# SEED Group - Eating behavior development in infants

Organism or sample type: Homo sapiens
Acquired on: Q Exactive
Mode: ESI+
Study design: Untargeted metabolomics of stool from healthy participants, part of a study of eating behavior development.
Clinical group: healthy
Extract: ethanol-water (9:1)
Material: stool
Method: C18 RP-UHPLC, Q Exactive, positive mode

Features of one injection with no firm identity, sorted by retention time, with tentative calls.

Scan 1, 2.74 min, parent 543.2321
    mz=89.060, ab=40
    mz=163.028, ab=132
    mz=189.043, ab=121
    mz=207.054, ab=219
    mz=233.070, ab=451
    mz=251.080, ab=194, annotation=C13H12N2NaO2+
    mz=259.085, ab=53, annotation=C15H12N2NaO+
    mz=277.096, ab=359, annotation=C15H14N2NaO2+
    mz=303.111, ab=102, annotation=C17H16N2NaO2+
    mz=321.122, ab=92, annotation=C17H18N2NaO3+
    mz=409.176, ab=46, annotation=C23H25N2O5+
    mz=453.201, ab=97
    mz=497.227, ab=999, annotation=C25H34N2NaO7+ (CH2O2 lost)
    mz=498.231, ab=78
Tentative composition C26H36N2NaO9+. This ion alone may not settle the call.

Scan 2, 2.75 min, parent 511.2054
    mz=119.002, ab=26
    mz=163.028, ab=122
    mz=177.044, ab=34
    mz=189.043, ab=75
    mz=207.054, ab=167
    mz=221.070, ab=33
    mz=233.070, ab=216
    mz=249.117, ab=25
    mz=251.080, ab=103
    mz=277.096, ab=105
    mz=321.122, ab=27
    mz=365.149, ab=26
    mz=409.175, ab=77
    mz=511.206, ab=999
Precursor loses C6H10O4 to 365.149. No confident formula. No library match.

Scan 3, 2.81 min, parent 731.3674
    mz=89.060, ab=16
    mz=293.095, ab=8
    mz=569.315, ab=398, annotation=C24H50NaO13+
    mz=570.320, ab=43
    mz=731.368, ab=999, annotation=C30H60NaO18+ precursor
C30H60NaO18+; most likely C30H60O18 as [M+Na]+. No structure assigned.
Ranked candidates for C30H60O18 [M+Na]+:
- OCCOCCOCCOCCOCCOCCOCCOCCOCCOCCOCCOCCOC1OC(CO)C(O)C(O)C1O (in silico) 16%
- none of these 84%

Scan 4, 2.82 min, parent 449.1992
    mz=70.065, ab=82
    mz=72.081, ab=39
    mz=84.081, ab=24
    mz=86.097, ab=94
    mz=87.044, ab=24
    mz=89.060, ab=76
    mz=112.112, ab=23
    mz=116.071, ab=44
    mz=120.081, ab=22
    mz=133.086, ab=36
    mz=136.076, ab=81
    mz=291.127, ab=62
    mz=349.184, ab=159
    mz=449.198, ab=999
By mass alone: 136.076 C8H10NO+, 120.081 C8H10N+, 116.071 C5H10NO2+, 112.112 C7H14N+, 89.060 C4H9O2+, 87.044 C4H7O2+, 86.097 C5H12N+, 84.081 C5H10N+, 72.081 C4H10N+, 70.065 C4H8N+. No confident formula. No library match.

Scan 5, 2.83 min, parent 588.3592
    mz=69.034, ab=110, annotation=C4H5O+
    mz=87.044, ab=332, annotation=C4H7O2+
    mz=89.060, ab=999, annotation=C4H9O2+
    mz=99.044, ab=328, annotation=C5H7O2+
    mz=111.044, ab=156, annotation=C6H7O2+
    mz=133.086, ab=626
    mz=155.070, ab=195, annotation=C8H11O3+
    mz=177.112, ab=142, annotation=C8H17O4+
    mz=207.054, ab=95
    mz=233.070, ab=161
    mz=277.095, ab=121, annotation=C14H15NO5+•
    mz=541.253, ab=175
    mz=542.256, ab=172
    mz=543.307, ab=105
C26H54NO13+; most likely C26H50O13 as [M+NH4]+. No structure assigned.

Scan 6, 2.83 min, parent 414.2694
    mz=70.065, ab=57
    mz=72.081, ab=22
    mz=86.097, ab=49
    mz=87.044, ab=999, annotation=C4H7O2+
    mz=89.060, ab=742, annotation=C4H9O2+
    mz=115.075, ab=22
    mz=131.070, ab=31
    mz=133.086, ab=425
    mz=159.065, ab=23
    mz=177.112, ab=100, annotation=C8H17O4+
    mz=229.154, ab=24
    mz=291.126, ab=26
    mz=369.212, ab=76, annotation=C16H33O9+ (C2H7N lost)
    mz=414.270, ab=72, annotation=C18H40NO9+ precursor
C18H40NO9+; most likely C18H36O9 as [M+NH4]+. No structure assigned.
Ranked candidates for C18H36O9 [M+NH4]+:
- C=COCCOCCOCCOCCOCCOCCOCCOCCO 34%
- none of these 66%

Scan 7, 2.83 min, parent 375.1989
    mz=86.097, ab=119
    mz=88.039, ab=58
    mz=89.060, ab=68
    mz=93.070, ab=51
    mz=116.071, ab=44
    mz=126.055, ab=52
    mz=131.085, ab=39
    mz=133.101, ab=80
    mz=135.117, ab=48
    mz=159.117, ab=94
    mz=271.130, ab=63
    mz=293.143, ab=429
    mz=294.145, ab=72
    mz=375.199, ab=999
By mass alone: 159.117 C12H15+, 135.117 C10H15+, 131.085 C10H11+, 126.055 C6H8NO2+, 116.071 C5H10NO2+, 93.070 C7H9+, 89.060 C4H9O2+, 88.039 C3H6NO2+, 86.097 C5H12N+. No confident formula. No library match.

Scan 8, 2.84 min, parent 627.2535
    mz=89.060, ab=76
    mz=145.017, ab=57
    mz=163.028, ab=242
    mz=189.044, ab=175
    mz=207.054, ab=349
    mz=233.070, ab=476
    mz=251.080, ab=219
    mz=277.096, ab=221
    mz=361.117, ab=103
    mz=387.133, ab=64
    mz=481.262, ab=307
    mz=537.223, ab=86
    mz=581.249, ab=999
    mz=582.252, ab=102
Precursor loses CH2O2 to 581.249. By mass alone: 89.060 C4H9O2+. No confident formula. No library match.

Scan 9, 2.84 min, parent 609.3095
    mz=86.097, ab=15
    mz=87.044, ab=57, annotation=C4H7O2+
    mz=89.060, ab=243, annotation=C4H9O2+
    mz=106.086, ab=24
    mz=133.086, ab=123
    mz=177.113, ab=32, annotation=C8H17O4+
    mz=187.144, ab=34
    mz=255.052, ab=77
    mz=271.131, ab=41
    mz=299.078, ab=40
    mz=525.289, ab=25
    mz=541.259, ab=25
    mz=563.235, ab=91
    mz=609.310, ab=999, annotation=C26H50NaO14+ precursor
Tentative composition C26H50NaO14+. This ion alone may not settle the call.

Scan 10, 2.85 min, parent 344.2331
    mz=72.081, ab=45, annotation=C4H10N+
    mz=86.097, ab=140, annotation=C5H12N+
    mz=89.060, ab=34
    mz=93.070, ab=13, annotation=C7H9+
    mz=97.076, ab=32, annotation=C5H9N2+
    mz=121.065, ab=152, annotation=C8H9O+
    mz=128.107, ab=24, annotation=C7H14NO+
    mz=133.086, ab=17
    mz=185.165, ab=73, annotation=C10H21N2O+
    mz=213.160, ab=22, annotation=C11H21N2O2+
    mz=217.134, ab=27, annotation=C13H17N2O+
    mz=224.176, ab=229, annotation=C12H22N3O+
    mz=259.144, ab=19, annotation=C15H19N2O2+ (C5H11N lost)
    mz=344.234, ab=999, annotation=C20H30N3O2+ precursor
Tentative composition C20H30N3O2+.

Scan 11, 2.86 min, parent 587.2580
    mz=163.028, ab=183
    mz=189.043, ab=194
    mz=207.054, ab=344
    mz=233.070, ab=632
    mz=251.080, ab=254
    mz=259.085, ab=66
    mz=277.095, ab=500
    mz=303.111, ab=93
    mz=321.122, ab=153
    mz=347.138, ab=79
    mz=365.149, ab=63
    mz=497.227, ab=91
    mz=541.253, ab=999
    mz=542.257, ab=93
Precursor loses CH2O2 to 541.253. No confident formula. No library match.

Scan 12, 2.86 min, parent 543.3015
    mz=69.034, ab=141, annotation=C4H5O+
    mz=83.049, ab=89, annotation=C5H7O+
    mz=87.044, ab=403, annotation=C4H7O2+
    mz=89.060, ab=999, annotation=C4H9O2+
    mz=99.044, ab=329, annotation=C5H7O2+
    mz=111.044, ab=216, annotation=C6H7O2+
    mz=125.060, ab=77, annotation=C7H9O2+
    mz=133.086, ab=507
    mz=155.070, ab=176, annotation=C8H11O3+
    mz=173.081, ab=62, annotation=C8H13O4+
    mz=177.112, ab=72, annotation=C8H17O4+
    mz=249.117, ab=101
    mz=271.130, ab=992
    mz=272.133, ab=98
C24H47O13+; most likely C24H46O13 as [M+H]+. No structure assigned.
Ranked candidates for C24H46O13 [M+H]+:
- OCCOCCOCCOCCOCCOC1COC2C(OCCOCCOCCOCCO)COC12 (in silico) 9%
- O=C(O)CCCCC(=O)OCCOCCOCCOCCOCCOCCOCCOCCOCCO 4%
- none of these 87%

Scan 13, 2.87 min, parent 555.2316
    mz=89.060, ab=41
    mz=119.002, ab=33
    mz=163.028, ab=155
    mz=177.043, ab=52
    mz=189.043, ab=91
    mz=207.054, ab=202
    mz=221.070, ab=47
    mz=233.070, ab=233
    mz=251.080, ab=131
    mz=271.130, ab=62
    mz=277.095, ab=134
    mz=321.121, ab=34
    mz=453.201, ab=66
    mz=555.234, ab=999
By mass alone: 89.060 C4H9O2+. No confident formula. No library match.

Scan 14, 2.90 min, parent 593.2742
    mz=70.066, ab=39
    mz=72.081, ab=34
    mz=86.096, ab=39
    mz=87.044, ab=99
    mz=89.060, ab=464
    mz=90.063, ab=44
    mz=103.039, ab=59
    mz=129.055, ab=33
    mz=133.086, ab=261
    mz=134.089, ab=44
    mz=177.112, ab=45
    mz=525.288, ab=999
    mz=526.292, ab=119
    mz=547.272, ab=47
By mass alone: 103.039 C4H7O3+, 89.060 C4H9O2+, 87.044 C4H7O2+. No confident formula. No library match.

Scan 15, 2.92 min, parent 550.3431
    mz=59.050, ab=89, annotation=C3H7O+
    mz=87.044, ab=829, annotation=C4H7O2+
    mz=89.060, ab=999, annotation=C4H9O2+
    mz=90.063, ab=27
    mz=103.039, ab=28
    mz=103.075, ab=95, annotation=C5H11O2+
    mz=121.086, ab=26
    mz=131.070, ab=223, annotation=C6H11O3+
    mz=133.086, ab=610
    mz=163.097, ab=30
    mz=175.097, ab=150, annotation=C8H15O4+
    mz=177.112, ab=155, annotation=C8H17O4+
    mz=219.123, ab=33
    mz=221.139, ab=26
C23H52NO13+; most likely C23H48O13 as [M+NH4]+. No structure assigned.
